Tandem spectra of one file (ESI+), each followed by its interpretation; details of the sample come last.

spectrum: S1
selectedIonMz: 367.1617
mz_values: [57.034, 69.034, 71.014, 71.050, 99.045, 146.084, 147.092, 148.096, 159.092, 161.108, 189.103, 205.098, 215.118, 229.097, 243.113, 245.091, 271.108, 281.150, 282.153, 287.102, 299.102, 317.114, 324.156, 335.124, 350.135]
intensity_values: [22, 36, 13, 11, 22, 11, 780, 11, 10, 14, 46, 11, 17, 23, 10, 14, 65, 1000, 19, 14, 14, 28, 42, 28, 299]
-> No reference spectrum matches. Ranked ion formulas (unconfirmed): C16H23N4O6+ 0.77. Under C16H23N4O6+: peaks explained: 350.135 C16H20N3O6+, 324.156 C15H22N3O5+, 281.150 C14H21N2O4+, 271.108 C15H15N2O3+, 189.103 C11H13N2O+, 147.092 C9H11N2+. Losses from the precursor: NH3 to 350.135. Energy setting: 27.5.

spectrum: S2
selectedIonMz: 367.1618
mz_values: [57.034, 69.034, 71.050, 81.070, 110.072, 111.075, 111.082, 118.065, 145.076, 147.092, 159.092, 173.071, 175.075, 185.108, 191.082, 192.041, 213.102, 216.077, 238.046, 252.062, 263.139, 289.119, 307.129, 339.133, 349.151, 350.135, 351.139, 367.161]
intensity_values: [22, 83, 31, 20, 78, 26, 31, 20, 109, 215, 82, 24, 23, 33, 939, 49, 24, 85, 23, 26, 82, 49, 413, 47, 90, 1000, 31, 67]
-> C16H23N4O6+; most likely C16H19N3O6 as [M+NH4]+. No structure assigned. Energy setting: 27.5.
Fragment ions: 69.034 = C4H5O+; 110.072 = C5H8N3+; 145.076 = C9H9N2+; 147.092 = C9H11N2+; 159.092 = C10H11N2+; 191.082 = C10H11N2O2+; 192.041 = C8H6N3O3+; 216.077 = C11H10N3O2+; 263.139 = C14H19N2O3+; 289.119 = C15H17N2O4+ (CH6N2O2 lost); 307.129 = C15H19N2O5+ (CH4N2O lost); 349.151 = C16H21N4O5+ (H2O lost); 350.135 = C16H20N3O6+ (NH3 lost); 367.161 = C16H23N4O6+ (precursor)

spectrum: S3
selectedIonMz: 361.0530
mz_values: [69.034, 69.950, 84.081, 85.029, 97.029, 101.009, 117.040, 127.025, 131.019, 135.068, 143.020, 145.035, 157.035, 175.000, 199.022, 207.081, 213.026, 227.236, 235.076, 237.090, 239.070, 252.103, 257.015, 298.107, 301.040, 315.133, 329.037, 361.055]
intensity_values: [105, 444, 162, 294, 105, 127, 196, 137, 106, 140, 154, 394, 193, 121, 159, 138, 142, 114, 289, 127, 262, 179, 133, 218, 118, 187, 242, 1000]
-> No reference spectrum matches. No formula scored well. Fragments with one fitting formula: 97.029 C5H5O2+, 85.029 C4H5O2+, 84.081 C5H10N+. Possible markers: 84.081 (lysine or pipecolate immonium). Energy setting: 27.5.

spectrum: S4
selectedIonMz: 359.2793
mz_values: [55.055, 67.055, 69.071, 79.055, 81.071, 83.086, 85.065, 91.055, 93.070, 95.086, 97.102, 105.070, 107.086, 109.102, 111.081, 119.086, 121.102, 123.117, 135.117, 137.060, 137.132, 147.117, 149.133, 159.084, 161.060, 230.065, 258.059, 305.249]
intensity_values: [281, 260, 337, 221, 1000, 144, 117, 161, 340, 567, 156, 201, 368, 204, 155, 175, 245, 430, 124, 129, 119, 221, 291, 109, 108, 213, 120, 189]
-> C20H39O5+; most likely C20H38O5 as [M+H]+. No structure assigned. Energy setting: 27.5.
Fragment ions: 55.055 = C4H7+; 67.055 = C5H7+; 69.071 = C5H9+; 79.055 = C6H7+; 81.071 = C6H9+; 83.086 = C6H11+; 85.065 = C5H9O+; 91.055 = C7H7+; 93.070 = C7H9+; 95.086 = C7H11+; 97.102 = C7H13+; 105.070 = C8H9+; 107.086 = C8H11+; 109.102 = C8H13+; 111.081 = C7H11O+; 119.086 = C9H11+; 121.102 = C9H13+; 123.117 = C9H15+; 135.117 = C10H15+; 137.060 = C8H9O2+; 137.132 = C10H17+; 147.117 = C11H15+; 149.133 = C11H17+

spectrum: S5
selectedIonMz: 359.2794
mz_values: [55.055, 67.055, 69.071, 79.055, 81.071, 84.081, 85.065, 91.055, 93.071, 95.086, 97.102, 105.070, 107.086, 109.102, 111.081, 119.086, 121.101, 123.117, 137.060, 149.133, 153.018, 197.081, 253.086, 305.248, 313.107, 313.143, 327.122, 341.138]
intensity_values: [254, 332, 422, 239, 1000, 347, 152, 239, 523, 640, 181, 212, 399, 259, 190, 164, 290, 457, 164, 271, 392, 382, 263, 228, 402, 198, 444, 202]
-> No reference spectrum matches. No formula scored well. Losses from the precursor: 3 H2O to 305.248. Fragments with one fitting formula: 149.133 C11H17+, 137.060 C8H9O2+, 123.117 C9H15+, 121.101 C9H13+, 119.086 C9H11+, 111.081 C7H11O+, 109.102 C8H13+, 107.086 C8H11+, 105.070 C8H9+, 95.086 C7H11+, 93.071 C7H9+, 91.055 C7H7+, 85.065 C5H9O+, 84.081 C5H10N+, 79.055 C6H7+. Possible markers: 91.055 (benzyl or tropylium), 84.081 (lysine or pipecolate immonium). Energy setting: 27.5.

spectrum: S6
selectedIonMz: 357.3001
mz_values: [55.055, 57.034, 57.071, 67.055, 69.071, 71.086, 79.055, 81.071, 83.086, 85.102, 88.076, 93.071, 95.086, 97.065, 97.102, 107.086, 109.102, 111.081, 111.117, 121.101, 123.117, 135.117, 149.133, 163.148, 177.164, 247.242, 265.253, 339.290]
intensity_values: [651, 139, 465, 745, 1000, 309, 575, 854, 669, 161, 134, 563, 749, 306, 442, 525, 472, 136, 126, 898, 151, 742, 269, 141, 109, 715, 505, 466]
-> A weak lead: MG 18:1, C21H40O4, [M+H]+. Energy setting: 27.5.
Fragment ions: 55.055 = C4H7+; 57.034 = C3H5O+; 57.071 = C4H9+; 67.055 = C5H7+; 69.071 = C5H9+; 71.086 = C5H11+; 79.055 = C6H7+; 81.071 = C6H9+; 83.086 = C6H11+; 85.102 = C6H13+; 93.071 = C7H9+; 95.086 = C7H11+; 97.065 = C6H9O+; 97.102 = C7H13+; 107.086 = C8H11+; 109.102 = C8H13+; 111.081 = C7H11O+; 111.117 = C8H15+; 121.101 = C9H13+; 123.117 = C9H15+; 135.117 = C10H15+; 149.133 = C11H17+; 163.148 = C12H19+; 177.164 = C13H21+; 247.242 = C18H31+; 265.253 = C18H33O+ (C3H8O3 lost); 339.290 = C21H39O3+ (H2O lost)

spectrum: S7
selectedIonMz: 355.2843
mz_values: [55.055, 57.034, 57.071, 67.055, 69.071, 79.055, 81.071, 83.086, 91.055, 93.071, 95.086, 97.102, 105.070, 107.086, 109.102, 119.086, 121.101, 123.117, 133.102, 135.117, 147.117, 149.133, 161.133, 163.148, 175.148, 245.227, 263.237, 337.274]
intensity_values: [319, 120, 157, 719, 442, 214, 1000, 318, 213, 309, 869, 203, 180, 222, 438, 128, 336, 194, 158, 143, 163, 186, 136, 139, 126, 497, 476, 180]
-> C21H39O4+; most likely C21H38O4 as [M+H]+. No structure assigned. Energy setting: 27.5.
Fragment ions: 55.055 = C4H7+; 57.034 = C3H5O+; 57.071 = C4H9+; 67.055 = C5H7+; 69.071 = C5H9+; 79.055 = C6H7+; 81.071 = C6H9+; 83.086 = C6H11+; 91.055 = C7H7+; 93.071 = C7H9+; 95.086 = C7H11+; 97.102 = C7H13+; 105.070 = C8H9+; 107.086 = C8H11+; 109.102 = C8H13+; 119.086 = C9H11+; 121.101 = C9H13+; 123.117 = C9H15+; 133.102 = C10H13+; 135.117 = C10H15+; 147.117 = C11H15+; 149.133 = C11H17+; 161.133 = C12H17+; 163.148 = C12H19+; 175.148 = C13H19+; 245.227 = C18H29+; 263.237 = C18H31O+ (C3H8O3 lost); 337.274 = C21H37O3+ (H2O lost)

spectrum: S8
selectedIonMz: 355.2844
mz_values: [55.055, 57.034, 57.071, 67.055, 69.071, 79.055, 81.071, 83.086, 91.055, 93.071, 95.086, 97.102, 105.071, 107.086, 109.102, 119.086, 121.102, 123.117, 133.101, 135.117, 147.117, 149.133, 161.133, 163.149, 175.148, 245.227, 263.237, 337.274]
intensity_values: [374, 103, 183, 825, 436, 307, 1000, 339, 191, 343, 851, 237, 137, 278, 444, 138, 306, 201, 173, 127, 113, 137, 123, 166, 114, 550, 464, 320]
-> C21H39O4+; most likely C21H38O4 as [M+H]+. No structure assigned. Energy setting: 27.5.
Fragment ions: 55.055 = C4H7+; 57.034 = C3H5O+; 57.071 = C4H9+; 67.055 = C5H7+; 69.071 = C5H9+; 79.055 = C6H7+; 81.071 = C6H9+; 83.086 = C6H11+; 91.055 = C7H7+; 93.071 = C7H9+; 95.086 = C7H11+; 97.102 = C7H13+; 105.071 = C8H9+; 107.086 = C8H11+; 109.102 = C8H13+; 119.086 = C9H11+; 121.102 = C9H13+; 123.117 = C9H15+; 133.101 = C10H13+; 135.117 = C10H15+; 147.117 = C11H15+; 149.133 = C11H17+; 161.133 = C12H17+; 163.149 = C12H19+; 175.148 = C13H19+; 245.227 = C18H29+; 263.237 = C18H31O+ (C3H8O3 lost); 337.274 = C21H37O3+ (H2O lost)

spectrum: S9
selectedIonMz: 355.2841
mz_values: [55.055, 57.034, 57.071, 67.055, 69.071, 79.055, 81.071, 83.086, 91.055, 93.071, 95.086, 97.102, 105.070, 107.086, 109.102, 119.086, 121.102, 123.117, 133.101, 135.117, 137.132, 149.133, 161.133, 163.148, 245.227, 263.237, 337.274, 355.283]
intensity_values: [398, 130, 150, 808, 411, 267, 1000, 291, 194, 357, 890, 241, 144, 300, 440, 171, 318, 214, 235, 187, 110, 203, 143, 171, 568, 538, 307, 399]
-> C21H39O4+; most likely C21H38O4 as [M+H]+. No structure assigned. Energy setting: 27.5.
Fragment ions: 55.055 = C4H7+; 57.034 = C3H5O+; 57.071 = C4H9+; 67.055 = C5H7+; 69.071 = C5H9+; 79.055 = C6H7+; 81.071 = C6H9+; 83.086 = C6H11+; 91.055 = C7H7+; 93.071 = C7H9+; 95.086 = C7H11+; 97.102 = C7H13+; 105.070 = C8H9+; 107.086 = C8H11+; 109.102 = C8H13+; 119.086 = C9H11+; 121.102 = C9H13+; 123.117 = C9H15+; 133.101 = C10H13+; 135.117 = C10H15+; 137.132 = C10H17+; 149.133 = C11H17+; 161.133 = C12H17+; 163.148 = C12H19+; 245.227 = C18H29+; 263.237 = C18H31O+ (C3H8O3 lost); 337.274 = C21H37O3+ (H2O lost); 355.283 = C21H39O4+ (precursor)

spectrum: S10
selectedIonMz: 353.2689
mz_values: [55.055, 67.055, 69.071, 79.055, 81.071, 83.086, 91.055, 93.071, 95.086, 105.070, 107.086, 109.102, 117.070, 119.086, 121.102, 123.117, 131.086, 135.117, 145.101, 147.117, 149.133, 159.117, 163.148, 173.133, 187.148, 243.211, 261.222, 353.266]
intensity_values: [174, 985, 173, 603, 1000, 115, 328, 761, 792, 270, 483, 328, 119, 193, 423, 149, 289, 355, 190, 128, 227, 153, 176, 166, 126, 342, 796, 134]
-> A weak lead: MG 18:3, C21H36O4, [M+H]+. Energy setting: 27.5.
Fragment ions: 55.055 = C4H7+; 67.055 = C5H7+; 69.071 = C5H9+; 79.055 = C6H7+; 81.071 = C6H9+; 83.086 = C6H11+; 91.055 = C7H7+; 93.071 = C7H9+; 95.086 = C7H11+; 105.070 = C8H9+; 107.086 = C8H11+; 109.102 = C8H13+; 117.070 = C9H9+; 119.086 = C9H11+; 121.102 = C9H13+; 123.117 = C9H15+; 131.086 = C10H11+; 135.117 = C10H15+; 145.101 = C11H13+; 147.117 = C11H15+; 149.133 = C11H17+; 159.117 = C12H15+; 163.148 = C12H19+; 173.133 = C13H17+; 187.148 = C14H19+; 243.211 = C18H27+; 261.222 = C18H29O+ (C3H8O3 lost); 353.266 = C21H37O4+ (precursor)

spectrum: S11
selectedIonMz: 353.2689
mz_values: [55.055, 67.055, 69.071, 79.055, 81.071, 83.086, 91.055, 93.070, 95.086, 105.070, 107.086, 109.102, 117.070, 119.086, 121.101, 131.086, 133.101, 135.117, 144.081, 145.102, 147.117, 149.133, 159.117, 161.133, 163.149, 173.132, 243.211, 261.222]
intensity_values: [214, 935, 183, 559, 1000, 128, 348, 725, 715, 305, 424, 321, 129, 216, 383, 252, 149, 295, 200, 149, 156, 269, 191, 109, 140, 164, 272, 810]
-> A weak lead: MG 18:3, C21H36O4, [M+H]+. Energy setting: 27.5.
Fragment ions: 55.055 = C4H7+; 67.055 = C5H7+; 69.071 = C5H9+; 79.055 = C6H7+; 81.071 = C6H9+; 83.086 = C6H11+; 91.055 = C7H7+; 93.070 = C7H9+; 95.086 = C7H11+; 105.070 = C8H9+; 107.086 = C8H11+; 109.102 = C8H13+; 117.070 = C9H9+; 119.086 = C9H11+; 121.101 = C9H13+; 131.086 = C10H11+; 133.101 = C10H13+; 135.117 = C10H15+; 145.102 = C11H13+; 147.117 = C11H15+; 149.133 = C11H17+; 159.117 = C12H15+; 161.133 = C12H17+; 163.149 = C12H19+; 173.132 = C13H17+; 243.211 = C18H27+; 261.222 = C18H29O+ (C3H8O3 lost)

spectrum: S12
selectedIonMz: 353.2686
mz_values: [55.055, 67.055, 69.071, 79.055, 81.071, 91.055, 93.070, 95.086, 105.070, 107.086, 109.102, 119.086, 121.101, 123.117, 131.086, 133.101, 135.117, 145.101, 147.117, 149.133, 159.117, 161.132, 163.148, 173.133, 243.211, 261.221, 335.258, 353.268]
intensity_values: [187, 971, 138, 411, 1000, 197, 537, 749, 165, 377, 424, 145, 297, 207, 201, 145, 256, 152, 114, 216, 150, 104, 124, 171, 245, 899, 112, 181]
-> A weak lead: MG 18:3, C21H36O4, [M+H]+. Energy setting: 27.5.
Fragment ions: 55.055 = C4H7+; 67.055 = C5H7+; 69.071 = C5H9+; 79.055 = C6H7+; 81.071 = C6H9+; 91.055 = C7H7+; 93.070 = C7H9+; 95.086 = C7H11+; 105.070 = C8H9+; 107.086 = C8H11+; 109.102 = C8H13+; 119.086 = C9H11+; 121.101 = C9H13+; 123.117 = C9H15+; 131.086 = C10H11+; 133.101 = C10H13+; 135.117 = C10H15+; 145.101 = C11H13+; 147.117 = C11H15+; 149.133 = C11H17+; 159.117 = C12H15+; 161.132 = C12H17+; 163.148 = C12H19+; 173.133 = C13H17+; 243.211 = C18H27+; 261.221 = C18H29O+ (C3H8O3 lost); 335.258 = C21H35O3+ (H2O lost); 353.268 = C21H37O4+ (precursor)

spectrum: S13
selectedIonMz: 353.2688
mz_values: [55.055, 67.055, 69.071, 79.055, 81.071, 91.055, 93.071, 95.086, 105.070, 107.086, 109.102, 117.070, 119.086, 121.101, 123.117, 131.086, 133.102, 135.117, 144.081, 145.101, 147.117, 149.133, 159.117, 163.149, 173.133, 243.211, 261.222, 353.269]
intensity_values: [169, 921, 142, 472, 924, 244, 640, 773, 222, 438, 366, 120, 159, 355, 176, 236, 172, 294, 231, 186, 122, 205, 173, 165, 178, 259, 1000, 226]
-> A weak lead: MG 18:3, C21H36O4, [M+H]+. Energy setting: 27.5.
Fragment ions: 55.055 = C4H7+; 67.055 = C5H7+; 69.071 = C5H9+; 79.055 = C6H7+; 81.071 = C6H9+; 91.055 = C7H7+; 93.071 = C7H9+; 95.086 = C7H11+; 105.070 = C8H9+; 107.086 = C8H11+; 109.102 = C8H13+; 117.070 = C9H9+; 119.086 = C9H11+; 121.101 = C9H13+; 123.117 = C9H15+; 131.086 = C10H11+; 133.102 = C10H13+; 135.117 = C10H15+; 145.101 = C11H13+; 147.117 = C11H15+; 149.133 = C11H17+; 159.117 = C12H15+; 163.149 = C12H19+; 173.133 = C13H17+; 243.211 = C18H27+; 261.222 = C18H29O+ (C3H8O3 lost); 353.269 = C21H37O4+ (precursor)

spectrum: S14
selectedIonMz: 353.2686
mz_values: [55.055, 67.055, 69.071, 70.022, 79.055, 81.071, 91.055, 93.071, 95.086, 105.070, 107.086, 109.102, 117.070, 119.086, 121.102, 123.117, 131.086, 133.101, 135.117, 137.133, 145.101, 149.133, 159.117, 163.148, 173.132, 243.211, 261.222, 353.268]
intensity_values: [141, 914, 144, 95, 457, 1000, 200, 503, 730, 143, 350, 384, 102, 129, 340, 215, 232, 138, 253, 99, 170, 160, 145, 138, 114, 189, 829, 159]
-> A weak lead: MG 18:3, C21H36O4, [M+H]+. Energy setting: 27.5.
Fragment ions: 55.055 = C4H7+; 67.055 = C5H7+; 69.071 = C5H9+; 79.055 = C6H7+; 81.071 = C6H9+; 91.055 = C7H7+; 93.071 = C7H9+; 95.086 = C7H11+; 105.070 = C8H9+; 107.086 = C8H11+; 109.102 = C8H13+; 117.070 = C9H9+; 119.086 = C9H11+; 121.102 = C9H13+; 123.117 = C9H15+; 131.086 = C10H11+; 133.101 = C10H13+; 135.117 = C10H15+; 137.133 = C10H17+; 145.101 = C11H13+; 149.133 = C11H17+; 159.117 = C12H15+; 163.148 = C12H19+; 173.132 = C13H17+; 243.211 = C18H27+; 261.222 = C18H29O+ (C3H8O3 lost); 353.268 = C21H37O4+ (precursor)

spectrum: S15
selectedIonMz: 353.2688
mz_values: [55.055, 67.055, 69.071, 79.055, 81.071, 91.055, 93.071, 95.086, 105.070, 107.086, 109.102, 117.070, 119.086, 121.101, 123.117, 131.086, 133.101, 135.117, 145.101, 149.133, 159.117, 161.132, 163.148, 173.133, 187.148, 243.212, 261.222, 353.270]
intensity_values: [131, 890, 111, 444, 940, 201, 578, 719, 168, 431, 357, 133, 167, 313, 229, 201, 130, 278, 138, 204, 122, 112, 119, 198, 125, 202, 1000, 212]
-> A weak lead: MG 18:3, C21H36O4, [M+H]+. Energy setting: 27.5.
Fragment ions: 55.055 = C4H7+; 67.055 = C5H7+; 69.071 = C5H9+; 79.055 = C6H7+; 81.071 = C6H9+; 91.055 = C7H7+; 93.071 = C7H9+; 95.086 = C7H11+; 105.070 = C8H9+; 107.086 = C8H11+; 109.102 = C8H13+; 117.070 = C9H9+; 119.086 = C9H11+; 121.101 = C9H13+; 123.117 = C9H15+; 131.086 = C10H11+; 133.101 = C10H13+; 135.117 = C10H15+; 145.101 = C11H13+; 149.133 = C11H17+; 159.117 = C12H15+; 161.132 = C12H17+; 163.148 = C12H19+; 173.133 = C13H17+; 187.148 = C14H19+; 243.212 = C18H27+; 261.222 = C18H29O+ (C3H8O3 lost); 353.270 = C21H37O4+ (precursor)

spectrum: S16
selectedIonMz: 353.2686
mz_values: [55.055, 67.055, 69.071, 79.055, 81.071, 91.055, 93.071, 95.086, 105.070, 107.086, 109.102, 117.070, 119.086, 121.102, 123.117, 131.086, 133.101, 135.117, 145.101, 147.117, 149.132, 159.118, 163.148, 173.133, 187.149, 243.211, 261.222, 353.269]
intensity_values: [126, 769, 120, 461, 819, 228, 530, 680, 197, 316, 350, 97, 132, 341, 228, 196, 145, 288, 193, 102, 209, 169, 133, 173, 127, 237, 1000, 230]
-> A weak lead: MG 18:3, C21H36O4, [M+H]+. Energy setting: 27.5.
Fragment ions: 55.055 = C4H7+; 67.055 = C5H7+; 69.071 = C5H9+; 79.055 = C6H7+; 81.071 = C6H9+; 91.055 = C7H7+; 93.071 = C7H9+; 95.086 = C7H11+; 105.070 = C8H9+; 107.086 = C8H11+; 109.102 = C8H13+; 117.070 = C9H9+; 119.086 = C9H11+; 121.102 = C9H13+; 123.117 = C9H15+; 131.086 = C10H11+; 133.101 = C10H13+; 135.117 = C10H15+; 145.101 = C11H13+; 147.117 = C11H15+; 149.132 = C11H17+; 159.118 = C12H15+; 163.148 = C12H19+; 173.133 = C13H17+; 187.149 = C14H19+; 243.211 = C18H27+; 261.222 = C18H29O+ (C3H8O3 lost); 353.269 = C21H37O4+ (precursor)

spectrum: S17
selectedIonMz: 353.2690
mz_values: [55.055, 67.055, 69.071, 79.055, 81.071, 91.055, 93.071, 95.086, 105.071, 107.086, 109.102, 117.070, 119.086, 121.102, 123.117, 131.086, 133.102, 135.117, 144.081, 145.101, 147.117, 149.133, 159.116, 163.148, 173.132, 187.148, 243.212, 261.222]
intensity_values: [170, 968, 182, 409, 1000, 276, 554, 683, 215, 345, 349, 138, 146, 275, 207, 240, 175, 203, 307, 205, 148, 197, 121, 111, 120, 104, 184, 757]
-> A weak lead: MG 18:3, C21H36O4, [M+H]+. Energy setting: 27.5.
Fragment ions: 55.055 = C4H7+; 67.055 = C5H7+; 69.071 = C5H9+; 79.055 = C6H7+; 81.071 = C6H9+; 91.055 = C7H7+; 93.071 = C7H9+; 95.086 = C7H11+; 105.071 = C8H9+; 107.086 = C8H11+; 109.102 = C8H13+; 117.070 = C9H9+; 119.086 = C9H11+; 121.102 = C9H13+; 123.117 = C9H15+; 131.086 = C10H11+; 133.102 = C10H13+; 135.117 = C10H15+; 145.101 = C11H13+; 147.117 = C11H15+; 149.133 = C11H17+; 159.116 = C12H15+; 163.148 = C12H19+; 173.132 = C13H17+; 187.148 = C14H19+; 261.222 = C18H29O+ (C3H8O3 lost)

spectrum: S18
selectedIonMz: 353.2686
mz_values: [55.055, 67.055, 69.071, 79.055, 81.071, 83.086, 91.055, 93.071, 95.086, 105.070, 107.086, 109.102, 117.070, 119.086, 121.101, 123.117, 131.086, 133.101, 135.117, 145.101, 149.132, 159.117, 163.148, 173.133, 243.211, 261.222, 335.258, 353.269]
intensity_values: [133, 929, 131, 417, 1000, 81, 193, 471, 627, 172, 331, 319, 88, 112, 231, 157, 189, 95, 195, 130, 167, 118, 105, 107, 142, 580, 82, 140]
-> A weak lead: MG 18:3, C21H36O4, [M+H]+. Energy setting: 27.5.
Fragment ions: 55.055 = C4H7+; 67.055 = C5H7+; 69.071 = C5H9+; 79.055 = C6H7+; 81.071 = C6H9+; 83.086 = C6H11+; 91.055 = C7H7+; 93.071 = C7H9+; 95.086 = C7H11+; 105.070 = C8H9+; 107.086 = C8H11+; 109.102 = C8H13+; 117.070 = C9H9+; 119.086 = C9H11+; 121.101 = C9H13+; 123.117 = C9H15+; 131.086 = C10H11+; 133.101 = C10H13+; 135.117 = C10H15+; 145.101 = C11H13+; 149.132 = C11H17+; 159.117 = C12H15+; 163.148 = C12H19+; 173.133 = C13H17+; 243.211 = C18H27+; 261.222 = C18H29O+ (C3H8O3 lost); 335.258 = C21H35O3+ (H2O lost); 353.269 = C21H37O4+ (precursor)

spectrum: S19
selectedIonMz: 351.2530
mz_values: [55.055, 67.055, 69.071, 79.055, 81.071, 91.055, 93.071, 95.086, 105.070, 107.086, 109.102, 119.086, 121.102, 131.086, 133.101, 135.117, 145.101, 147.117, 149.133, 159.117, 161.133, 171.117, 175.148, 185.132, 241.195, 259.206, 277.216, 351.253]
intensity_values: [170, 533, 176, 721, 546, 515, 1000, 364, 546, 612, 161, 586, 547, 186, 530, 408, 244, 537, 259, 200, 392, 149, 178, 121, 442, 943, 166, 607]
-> C21H35O4+; most likely C21H34O4 as [M+H]+. No structure assigned. Energy setting: 27.5.
Fragment ions: 55.055 = C4H7+; 67.055 = C5H7+; 69.071 = C5H9+; 79.055 = C6H7+; 81.071 = C6H9+; 91.055 = C7H7+; 93.071 = C7H9+; 95.086 = C7H11+; 105.070 = C8H9+; 107.086 = C8H11+; 109.102 = C8H13+; 119.086 = C9H11+; 121.102 = C9H13+; 131.086 = C10H11+; 133.101 = C10H13+; 135.117 = C10H15+; 145.101 = C11H13+; 147.117 = C11H15+; 149.133 = C11H17+; 159.117 = C12H15+; 161.133 = C12H17+; 171.117 = C13H15+; 175.148 = C13H19+; 185.132 = C14H17+; 241.195 = C18H25+; 259.206 = C18H27O+ (C3H8O3 lost); 277.216 = C18H29O2+ (C3H6O2 lost); 351.253 = C21H35O4+ (precursor)

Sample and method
Organism listed for the study: Calliandra haematocephala
Instrument: Q Exactive
Title: Reference metabolome of Calliandra haematocephala, several tissues, redundant spectra removed
